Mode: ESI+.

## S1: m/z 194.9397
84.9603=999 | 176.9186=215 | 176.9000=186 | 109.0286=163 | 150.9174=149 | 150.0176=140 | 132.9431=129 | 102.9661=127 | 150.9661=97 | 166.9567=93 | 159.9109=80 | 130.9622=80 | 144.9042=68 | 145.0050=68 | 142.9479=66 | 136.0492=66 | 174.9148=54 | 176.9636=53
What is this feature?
Best ion formula, uncertain: C5HClN2NaOS+. A better scan would help confirm this. tR 28 s.

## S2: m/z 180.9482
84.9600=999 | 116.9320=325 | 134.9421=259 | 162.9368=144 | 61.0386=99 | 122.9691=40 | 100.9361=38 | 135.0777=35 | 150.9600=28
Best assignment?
Reads as inorganic or metal-containing ion. Confidence 0.80. tR 35 s.

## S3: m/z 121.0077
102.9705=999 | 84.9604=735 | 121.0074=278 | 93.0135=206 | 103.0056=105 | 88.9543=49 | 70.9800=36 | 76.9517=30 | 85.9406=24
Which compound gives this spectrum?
Reads as inorganic or metal-containing ion. Confidence 0.80. tR 36 s.

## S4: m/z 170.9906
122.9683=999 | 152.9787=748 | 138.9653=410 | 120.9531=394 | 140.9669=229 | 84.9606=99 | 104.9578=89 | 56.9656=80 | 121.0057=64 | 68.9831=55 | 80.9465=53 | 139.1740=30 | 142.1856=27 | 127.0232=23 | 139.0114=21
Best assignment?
Reads as inorganic or metal-containing ion. Confidence 0.80. tR 36 s.

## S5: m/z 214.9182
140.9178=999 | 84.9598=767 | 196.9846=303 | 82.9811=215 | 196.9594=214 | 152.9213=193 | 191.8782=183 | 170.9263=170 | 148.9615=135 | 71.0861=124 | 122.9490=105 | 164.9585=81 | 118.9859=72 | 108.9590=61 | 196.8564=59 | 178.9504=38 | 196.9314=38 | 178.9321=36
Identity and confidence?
Reads as inorganic or metal-containing ion. A better scan would help confirm this. Confidence 0.75. tR 36 s.

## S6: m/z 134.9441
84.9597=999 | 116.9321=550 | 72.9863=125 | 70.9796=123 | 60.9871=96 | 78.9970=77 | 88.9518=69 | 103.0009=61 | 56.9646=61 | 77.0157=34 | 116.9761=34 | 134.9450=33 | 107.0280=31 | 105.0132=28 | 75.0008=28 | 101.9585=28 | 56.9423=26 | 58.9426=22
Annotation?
Reads as inorganic or metal-containing ion. Confidence 0.80. tR 38 s.

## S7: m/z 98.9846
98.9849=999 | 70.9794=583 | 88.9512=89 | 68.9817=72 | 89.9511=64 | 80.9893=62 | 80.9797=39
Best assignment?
Reads as inorganic or metal-containing ion. Confidence 0.80. tR 39 s.

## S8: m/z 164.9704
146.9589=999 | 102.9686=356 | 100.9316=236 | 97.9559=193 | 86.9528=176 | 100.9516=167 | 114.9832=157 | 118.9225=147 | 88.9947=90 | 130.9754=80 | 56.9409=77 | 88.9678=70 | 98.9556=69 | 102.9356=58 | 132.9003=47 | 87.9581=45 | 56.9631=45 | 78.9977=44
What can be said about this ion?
Reads as inorganic or metal-containing ion. Confidence 0.80. tR 39 s.

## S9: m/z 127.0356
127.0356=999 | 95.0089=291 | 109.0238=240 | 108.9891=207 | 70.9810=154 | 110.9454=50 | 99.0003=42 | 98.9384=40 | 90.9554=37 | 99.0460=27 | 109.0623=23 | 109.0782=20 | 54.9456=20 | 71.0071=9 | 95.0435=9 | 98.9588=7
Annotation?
Mass differences fit H2O to 109.0238, CH4O to 95.0089. Formula: undetermined. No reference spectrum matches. tR 40 s.

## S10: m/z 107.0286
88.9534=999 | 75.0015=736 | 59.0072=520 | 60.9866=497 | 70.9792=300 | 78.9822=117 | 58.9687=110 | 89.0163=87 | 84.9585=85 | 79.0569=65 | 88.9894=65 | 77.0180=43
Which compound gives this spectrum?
Mass differences fit CH4O to 75.0015, C2H6O to 60.9866. Formula: undetermined. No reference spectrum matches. tR 41 s.

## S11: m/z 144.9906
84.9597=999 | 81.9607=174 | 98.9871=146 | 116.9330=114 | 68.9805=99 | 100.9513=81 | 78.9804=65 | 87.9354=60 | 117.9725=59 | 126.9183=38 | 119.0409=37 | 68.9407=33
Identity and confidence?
Reads as inorganic or metal-containing ion. Confidence 0.80. tR 41 s.

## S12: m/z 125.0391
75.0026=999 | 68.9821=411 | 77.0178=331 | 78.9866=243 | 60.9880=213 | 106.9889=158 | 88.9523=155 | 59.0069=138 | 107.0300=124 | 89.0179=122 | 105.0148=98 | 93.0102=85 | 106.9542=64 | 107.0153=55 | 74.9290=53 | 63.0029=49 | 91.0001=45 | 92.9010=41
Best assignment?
Reads as aluminium adduct ion (AlC2H10O4+). Confidence 0.68. tR 42 s.

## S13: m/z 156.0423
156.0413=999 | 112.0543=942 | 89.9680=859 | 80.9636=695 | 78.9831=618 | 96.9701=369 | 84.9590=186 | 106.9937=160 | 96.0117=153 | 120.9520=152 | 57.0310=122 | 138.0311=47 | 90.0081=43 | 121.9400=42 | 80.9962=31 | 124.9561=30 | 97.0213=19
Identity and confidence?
Best ion formula, uncertain: C3H11NO4P+. Much of the strong signal is not assigned to this ion. tR 43 s.

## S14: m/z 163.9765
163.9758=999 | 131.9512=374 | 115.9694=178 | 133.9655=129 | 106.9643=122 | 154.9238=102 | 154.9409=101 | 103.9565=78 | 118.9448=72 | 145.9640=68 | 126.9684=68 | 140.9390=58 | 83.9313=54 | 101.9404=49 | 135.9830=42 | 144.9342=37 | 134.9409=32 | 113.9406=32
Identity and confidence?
Reads as inorganic or metal-containing ion. A better scan would help confirm this. Confidence 0.76. tR 43 s.

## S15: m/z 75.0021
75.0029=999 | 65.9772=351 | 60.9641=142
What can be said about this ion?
Reads as inorganic or metal-containing ion. A better scan would help confirm this. Confidence 0.76. tR 45 s.

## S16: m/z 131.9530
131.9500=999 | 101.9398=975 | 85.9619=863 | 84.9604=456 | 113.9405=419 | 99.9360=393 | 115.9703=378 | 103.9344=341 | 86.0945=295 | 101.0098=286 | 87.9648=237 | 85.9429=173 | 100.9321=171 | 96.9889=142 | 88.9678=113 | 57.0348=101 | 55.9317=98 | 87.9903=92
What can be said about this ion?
Reads as inorganic or metal-containing ion. Confidence 0.80. tR 47 s.

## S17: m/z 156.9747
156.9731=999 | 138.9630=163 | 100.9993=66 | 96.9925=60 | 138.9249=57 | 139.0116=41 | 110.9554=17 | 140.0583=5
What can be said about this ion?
Reads as inorganic or metal-containing ion. A better scan would help confirm this. Confidence 0.61. tR 53 s.

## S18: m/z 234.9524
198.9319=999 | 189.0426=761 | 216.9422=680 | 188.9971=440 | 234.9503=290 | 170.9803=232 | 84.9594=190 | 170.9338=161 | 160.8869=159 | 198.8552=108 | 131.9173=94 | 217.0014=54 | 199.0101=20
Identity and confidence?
Reads as inorganic or metal-containing ion. A better scan would help confirm this. Confidence 0.76. tR 53 s.

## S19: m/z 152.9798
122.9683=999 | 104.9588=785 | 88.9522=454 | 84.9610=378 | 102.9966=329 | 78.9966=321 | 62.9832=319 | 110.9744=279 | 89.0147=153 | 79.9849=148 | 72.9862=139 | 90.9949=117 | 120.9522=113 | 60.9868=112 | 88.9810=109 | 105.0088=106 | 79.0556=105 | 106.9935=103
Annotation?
Reads as inorganic or metal-containing ion. Confidence 0.80. tR 55 s.

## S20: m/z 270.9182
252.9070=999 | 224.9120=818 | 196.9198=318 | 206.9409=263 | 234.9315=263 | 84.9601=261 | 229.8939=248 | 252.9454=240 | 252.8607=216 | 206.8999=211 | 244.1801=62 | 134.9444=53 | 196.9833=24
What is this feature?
Reads as inorganic or metal-containing ion. Confidence 0.80. tR 58 s.

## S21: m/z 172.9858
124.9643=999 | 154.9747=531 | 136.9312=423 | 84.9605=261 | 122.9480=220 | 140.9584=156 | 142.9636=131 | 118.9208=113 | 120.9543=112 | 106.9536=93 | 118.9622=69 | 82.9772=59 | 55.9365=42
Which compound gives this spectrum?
Reads as inorganic or metal-containing ion. Confidence 0.80. tR 60 s.

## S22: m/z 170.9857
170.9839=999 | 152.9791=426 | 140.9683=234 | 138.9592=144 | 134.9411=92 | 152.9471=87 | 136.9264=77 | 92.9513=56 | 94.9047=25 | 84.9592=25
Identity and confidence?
Reads as inorganic or metal-containing ion. A better scan would help confirm this. Confidence 0.75. tR 61 s.

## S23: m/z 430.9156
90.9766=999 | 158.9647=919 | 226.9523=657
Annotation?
Reads as inorganic or metal-containing ion. Confidence 0.80. tR 64 s.

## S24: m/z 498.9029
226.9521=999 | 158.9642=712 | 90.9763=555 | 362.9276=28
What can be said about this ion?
Reads as salt cluster ion (C7H3O10F6Na6+). Confidence 0.96. tR 64 s.

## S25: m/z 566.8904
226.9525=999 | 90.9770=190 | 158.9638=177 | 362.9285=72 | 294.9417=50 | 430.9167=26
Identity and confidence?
Reads as inorganic or metal-containing ion. Confidence 0.80. tR 65 s.

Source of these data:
Source: Mus musculus
Acquired on: 6545 Q-TOF LC/MS
Study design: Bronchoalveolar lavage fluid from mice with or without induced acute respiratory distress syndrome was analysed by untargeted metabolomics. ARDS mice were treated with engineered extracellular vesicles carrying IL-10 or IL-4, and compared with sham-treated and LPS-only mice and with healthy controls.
Sample: material: bronchoalveolar lavage fluid; extract: chloroform-methanol-water (1:3:1); latitude and longitude as deposited: 40.00 N, 83.02 W; health: ARDS (acute respiratory distress syndrome); treatment: IL-4 engineered extracellular vesicles
Project: Untargeted metabolomics of mice BALF (treatment of ARDS with EVs)
